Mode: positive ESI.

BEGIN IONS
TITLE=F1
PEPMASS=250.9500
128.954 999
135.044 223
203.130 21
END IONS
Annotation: Ion formula probably C7H2Cl2N4NaO+. A better scan would help confirm this. Much of the strong signal is not assigned to this ion. It comes off at 2.7 min.

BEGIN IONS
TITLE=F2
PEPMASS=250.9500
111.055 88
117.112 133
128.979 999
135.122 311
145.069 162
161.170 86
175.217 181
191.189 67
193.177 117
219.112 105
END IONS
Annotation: Ion formula probably C7H2Cl2N4NaO+. A better scan would help confirm this. Much of the strong signal is not assigned to this ion. It comes off at 2.7 min.

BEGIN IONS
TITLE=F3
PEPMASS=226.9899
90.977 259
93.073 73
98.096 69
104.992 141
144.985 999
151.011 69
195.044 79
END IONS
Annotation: Likely inorganic or metal-containing ion. It comes off at 2.7 min.

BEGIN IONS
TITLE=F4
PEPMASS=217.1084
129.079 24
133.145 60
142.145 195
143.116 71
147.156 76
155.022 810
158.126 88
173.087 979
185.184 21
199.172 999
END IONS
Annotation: Ion formula probably C10H17O5+. A better scan would help confirm this. Much of the strong signal is not assigned to this ion. It comes off at 2.8 min.

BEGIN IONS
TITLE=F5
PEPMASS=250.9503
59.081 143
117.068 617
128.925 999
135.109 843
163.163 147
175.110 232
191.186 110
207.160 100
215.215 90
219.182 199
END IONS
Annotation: Ion formula probably C7H2Cl2N4NaO+. A better scan would help confirm this. Much of the strong signal is not assigned to this ion. It comes off at 2.8 min.

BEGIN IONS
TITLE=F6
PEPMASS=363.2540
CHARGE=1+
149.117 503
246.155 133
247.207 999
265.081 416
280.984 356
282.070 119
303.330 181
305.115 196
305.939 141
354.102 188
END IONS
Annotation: Ion formula probably C22H35O4+. Much of the strong signal is not assigned to this ion. It comes off at 2.9 min.

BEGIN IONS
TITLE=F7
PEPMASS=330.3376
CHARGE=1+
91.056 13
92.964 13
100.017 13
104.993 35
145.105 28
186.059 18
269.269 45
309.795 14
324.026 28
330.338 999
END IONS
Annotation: Ion formula probably C20H44NO2+. It comes off at 2.9 min.

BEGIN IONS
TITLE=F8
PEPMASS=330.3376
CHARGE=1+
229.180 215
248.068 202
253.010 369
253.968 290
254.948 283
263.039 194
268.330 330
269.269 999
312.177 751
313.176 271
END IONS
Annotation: Ion formula probably C20H44NO2+. Much of the strong signal is not assigned to this ion. It comes off at 2.9 min.

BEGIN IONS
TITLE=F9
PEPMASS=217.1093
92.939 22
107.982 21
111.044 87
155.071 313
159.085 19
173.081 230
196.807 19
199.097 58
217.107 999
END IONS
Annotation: Low-mass fragments fit 155.071 C8H11O3+, 111.044 C6H7O2+. No formula scored well. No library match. It comes off at 3.0 min.

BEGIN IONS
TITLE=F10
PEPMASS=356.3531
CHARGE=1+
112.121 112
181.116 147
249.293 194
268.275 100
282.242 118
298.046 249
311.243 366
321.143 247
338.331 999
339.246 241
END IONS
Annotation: The ion is C22H46NO2+. Much of the strong signal is not assigned to this ion. It comes off at 3.0 min.

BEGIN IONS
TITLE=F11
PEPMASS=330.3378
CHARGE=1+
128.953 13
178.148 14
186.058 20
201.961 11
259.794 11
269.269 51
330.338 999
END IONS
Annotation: Ion formula probably C20H44NO2+. It comes off at 3.1 min.

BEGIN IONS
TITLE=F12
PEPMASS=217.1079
101.028 20
111.044 78 C6H7O2+
142.122 55
147.861 20
155.071 252 C8H11O3+ (C2H6O2 lost)
173.081 211 C8H13O4+ (C2H4O lost)
189.976 20
199.098 42 C10H15O4+ (H2O lost)
199.149 21
217.107 999 C10H17O5+ (precursor)
END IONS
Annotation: Ion formula probably C10H17O5+. The call may need more than this one scan. It comes off at 3.2 min.
Structure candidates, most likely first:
- bis(2-hydroxyethyl) hexanedioate, O=C(CCCCC(=O)OCCO)OCCO as [M+H-H2O]+, p=0.09
- Lactone G (AA-DEG), O=C1CCCCC(=O)OCCOCCO1 as [M+H]+, p=0.09
- 6-[2-(2-hydroxyethoxy)ethoxy]-6-oxohexanoic acid, O=C(O)CCCCC(=O)OCCOCCO as [M+H-H2O]+, p=0.06
- other, p=0.76

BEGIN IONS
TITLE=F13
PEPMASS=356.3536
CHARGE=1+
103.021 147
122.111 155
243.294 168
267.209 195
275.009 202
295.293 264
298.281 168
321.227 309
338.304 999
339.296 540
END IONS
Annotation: Ion formula probably C22H46NO2+. Much of the strong signal is not assigned to this ion. It comes off at 3.2 min.

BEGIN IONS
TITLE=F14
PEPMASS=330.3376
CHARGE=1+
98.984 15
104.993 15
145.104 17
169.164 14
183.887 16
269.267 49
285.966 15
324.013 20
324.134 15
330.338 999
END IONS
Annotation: Ion formula probably C20H44NO2+. It comes off at 3.3 min.

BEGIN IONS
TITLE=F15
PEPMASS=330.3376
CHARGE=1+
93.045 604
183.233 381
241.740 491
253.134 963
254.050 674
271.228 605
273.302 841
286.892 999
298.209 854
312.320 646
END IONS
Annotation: Ion formula probably C20H44NO2+. Much of the strong signal is not assigned to this ion. It comes off at 3.3 min.

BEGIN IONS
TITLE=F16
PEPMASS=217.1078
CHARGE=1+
100.015 23
111.044 120 C6H7O2+
128.108 76
129.055 40 C6H9O3+ (C4H8O2 lost)
155.071 385 C8H11O3+ (C2H6O2 lost)
167.922 25
173.081 256 C8H13O4+ (C2H4O lost)
197.164 28
217.107 999 C10H17O5+ (precursor)
END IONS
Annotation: Ion formula probably C10H17O5+. The call may need more than this one scan. It comes off at 3.3 min.
Structure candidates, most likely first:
- bis(2-hydroxyethyl) hexanedioate, O=C(CCCCC(=O)OCCO)OCCO as [M+H-H2O]+, p=0.09
- Lactone G (AA-DEG), O=C1CCCCC(=O)OCCOCCO1 as [M+H]+, p=0.09
- 6-[2-(2-hydroxyethoxy)ethoxy]-6-oxohexanoic acid, O=C(O)CCCCC(=O)OCCOCCO as [M+H-H2O]+, p=0.06
- other, p=0.76

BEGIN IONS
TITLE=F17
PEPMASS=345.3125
104.992 98
128.954 22
262.982 116
284.259 999 C17H34NO2+ (C2H7NO lost)
345.312 510 C19H41N2O3+ (precursor)
END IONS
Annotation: Ion formula probably C19H41N2O3+. It comes off at 3.4 min.
Structure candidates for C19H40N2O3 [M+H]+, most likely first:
- C[N+](C)([O-])CCCNC(=O)CCCCCCCCCCCCCO (in silico), p=0.13
- other, p=0.87

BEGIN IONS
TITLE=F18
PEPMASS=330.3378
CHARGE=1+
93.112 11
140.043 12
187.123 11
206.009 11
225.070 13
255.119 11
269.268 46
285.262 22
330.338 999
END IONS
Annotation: Ion formula probably C20H44NO2+. It comes off at 3.5 min.

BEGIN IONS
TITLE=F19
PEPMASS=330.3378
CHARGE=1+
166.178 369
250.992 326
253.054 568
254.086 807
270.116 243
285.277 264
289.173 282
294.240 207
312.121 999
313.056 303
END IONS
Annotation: Ion formula probably C20H44NO2+. A better scan would help confirm this. Much of the strong signal is not assigned to this ion. It comes off at 3.5 min.

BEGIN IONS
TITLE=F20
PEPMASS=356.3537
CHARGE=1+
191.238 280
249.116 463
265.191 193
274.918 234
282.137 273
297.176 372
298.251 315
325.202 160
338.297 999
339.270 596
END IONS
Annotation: Ion formula probably C22H46NO2+. A better scan would help confirm this. Much of the strong signal is not assigned to this ion. It comes off at 3.6 min.

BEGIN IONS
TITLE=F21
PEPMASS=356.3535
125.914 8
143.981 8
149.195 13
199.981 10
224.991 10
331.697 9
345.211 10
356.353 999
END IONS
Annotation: Ion formula probably C22H46NO2+. It comes off at 3.7 min.

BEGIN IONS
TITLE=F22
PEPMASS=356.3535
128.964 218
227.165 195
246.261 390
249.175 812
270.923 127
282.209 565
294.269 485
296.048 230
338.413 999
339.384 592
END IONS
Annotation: Ion formula probably C22H46NO2+. Much of the strong signal is not assigned to this ion. It comes off at 3.7 min.

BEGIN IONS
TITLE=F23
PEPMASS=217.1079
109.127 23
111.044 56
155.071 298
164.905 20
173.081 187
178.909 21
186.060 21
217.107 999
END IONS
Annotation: Formula candidates: C10H17O5+ 0.65. If right, neutral C10H16O5, [M+H]+. If C10H17O5+: fragment formulas: 173.081 C8H13O4+, 155.071 C8H11O3+, 111.044 C6H7O2+. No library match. It comes off at 3.8 min.

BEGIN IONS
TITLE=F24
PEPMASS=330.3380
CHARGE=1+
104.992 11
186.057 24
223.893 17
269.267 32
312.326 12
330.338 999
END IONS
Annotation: The ion is C20H44NO2+. A better scan would help confirm this. It comes off at 3.8 min.

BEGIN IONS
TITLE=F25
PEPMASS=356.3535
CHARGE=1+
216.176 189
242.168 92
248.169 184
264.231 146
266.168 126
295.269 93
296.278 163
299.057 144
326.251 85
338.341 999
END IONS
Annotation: Ion formula probably C22H46NO2+. It comes off at 3.9 min.

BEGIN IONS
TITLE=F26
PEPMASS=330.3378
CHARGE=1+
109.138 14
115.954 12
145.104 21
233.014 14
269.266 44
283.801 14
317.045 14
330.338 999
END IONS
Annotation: Ion formula probably C20H44NO2+. It comes off at 4.0 min.

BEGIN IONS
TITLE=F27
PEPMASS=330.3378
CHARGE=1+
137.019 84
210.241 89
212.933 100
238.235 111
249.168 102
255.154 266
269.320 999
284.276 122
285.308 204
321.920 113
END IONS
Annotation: The ion is C20H44NO2+. Much of the strong signal is not assigned to this ion. It comes off at 4.0 min.

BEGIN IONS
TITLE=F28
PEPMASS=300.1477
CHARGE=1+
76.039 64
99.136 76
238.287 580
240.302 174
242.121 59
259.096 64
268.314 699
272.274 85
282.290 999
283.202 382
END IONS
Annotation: Ion formula probably C14H23ClN3O2+. Much of the strong signal is not assigned to this ion. It comes off at 4.0 min.

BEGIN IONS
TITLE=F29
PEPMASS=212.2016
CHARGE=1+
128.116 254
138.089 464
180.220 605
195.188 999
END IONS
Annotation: Ion formula probably C13H26NO+. Much of the strong signal is not assigned to this ion. It comes off at 4.2 min.

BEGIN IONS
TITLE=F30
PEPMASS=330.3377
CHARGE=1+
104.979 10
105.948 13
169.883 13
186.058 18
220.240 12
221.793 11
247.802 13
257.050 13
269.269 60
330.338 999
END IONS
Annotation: Ion formula probably C20H44NO2+. It comes off at 4.2 min.

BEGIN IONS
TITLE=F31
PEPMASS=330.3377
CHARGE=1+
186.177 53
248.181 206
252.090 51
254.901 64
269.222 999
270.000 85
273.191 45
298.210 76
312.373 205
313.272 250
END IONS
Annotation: Ion formula probably C20H44NO2+. Much of the strong signal is not assigned to this ion. It comes off at 4.2 min.

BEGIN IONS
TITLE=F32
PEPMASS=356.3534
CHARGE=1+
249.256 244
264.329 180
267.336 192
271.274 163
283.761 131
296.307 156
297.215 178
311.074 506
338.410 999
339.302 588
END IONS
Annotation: Ion formula probably C22H46NO2+. Much of the strong signal is not assigned to this ion. It comes off at 4.3 min.

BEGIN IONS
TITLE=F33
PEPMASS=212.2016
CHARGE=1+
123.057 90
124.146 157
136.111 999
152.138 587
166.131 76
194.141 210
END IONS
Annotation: Ion formula probably C13H26NO+. A better scan would help confirm this. Much of the strong signal is not assigned to this ion. It comes off at 4.4 min.

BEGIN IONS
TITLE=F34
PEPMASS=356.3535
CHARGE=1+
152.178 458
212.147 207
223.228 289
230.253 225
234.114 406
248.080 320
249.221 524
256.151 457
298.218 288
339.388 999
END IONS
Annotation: Ion formula probably C22H46NO2+. Much of the strong signal is not assigned to this ion. It comes off at 4.4 min.

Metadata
Sample origin: Homo sapiens
Instrument: LTQ Orbitrap Velos
Study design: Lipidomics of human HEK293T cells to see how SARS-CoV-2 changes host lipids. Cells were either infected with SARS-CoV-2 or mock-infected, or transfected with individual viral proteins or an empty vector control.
Time: 48 h
Treatment: viral protein orf9c plasmid
Material: cells
Strain: HEK293T
Project: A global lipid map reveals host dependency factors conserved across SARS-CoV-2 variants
